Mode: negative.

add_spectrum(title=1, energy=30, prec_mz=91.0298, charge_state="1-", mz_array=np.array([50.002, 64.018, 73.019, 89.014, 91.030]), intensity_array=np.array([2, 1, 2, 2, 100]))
Best ion formula, uncertain: C5H3N2-. The call may need more than this one scan. RT = 2.9 min

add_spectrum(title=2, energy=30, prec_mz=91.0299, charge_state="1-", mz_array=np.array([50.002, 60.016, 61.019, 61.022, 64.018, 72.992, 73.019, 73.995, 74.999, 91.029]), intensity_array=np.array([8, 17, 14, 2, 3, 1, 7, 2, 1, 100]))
The ion is C5H3N2-. A better scan would help confirm this. RT = 3.6 min

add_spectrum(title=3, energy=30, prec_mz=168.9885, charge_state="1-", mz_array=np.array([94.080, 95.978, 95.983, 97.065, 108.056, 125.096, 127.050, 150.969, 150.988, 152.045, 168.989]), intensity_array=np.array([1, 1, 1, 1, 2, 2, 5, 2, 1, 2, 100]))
Reads as inorganic or metal-containing ion. A better scan would help confirm this. RT = 4.2 min

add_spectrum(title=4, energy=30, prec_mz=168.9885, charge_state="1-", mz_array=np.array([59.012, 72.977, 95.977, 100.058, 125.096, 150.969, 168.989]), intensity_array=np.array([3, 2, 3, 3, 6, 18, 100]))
Reads as inorganic or metal-containing ion. A better scan would help confirm this. RT = 6.2 min

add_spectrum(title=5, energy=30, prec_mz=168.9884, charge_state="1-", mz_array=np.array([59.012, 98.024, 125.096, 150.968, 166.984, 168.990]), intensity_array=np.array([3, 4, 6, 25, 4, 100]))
Reads as inorganic or metal-containing ion. A better scan would help confirm this. RT = 6.6 min

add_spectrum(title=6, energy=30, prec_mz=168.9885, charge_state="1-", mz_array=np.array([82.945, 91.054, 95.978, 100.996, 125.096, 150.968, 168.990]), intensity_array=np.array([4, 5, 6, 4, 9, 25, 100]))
Reads as inorganic or metal-containing ion. RT = 7.6 min

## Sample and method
Organism: Homo sapiens
Acquired on: Thermo Q Exactive Plus Orbitrap
Time: end of labelling (14.5 h)
Genotype: doxycycline-inducible NRF2 knockdown (shNRF2)
Material: cell culture medium
Strain: A549
Method: HILIC amide, negative mode, 1,2-13C-glucose labelling
This injection: chromatography: HILIC; XBridge BEH Amide (100 x 2.1mm,2.5um)
Project: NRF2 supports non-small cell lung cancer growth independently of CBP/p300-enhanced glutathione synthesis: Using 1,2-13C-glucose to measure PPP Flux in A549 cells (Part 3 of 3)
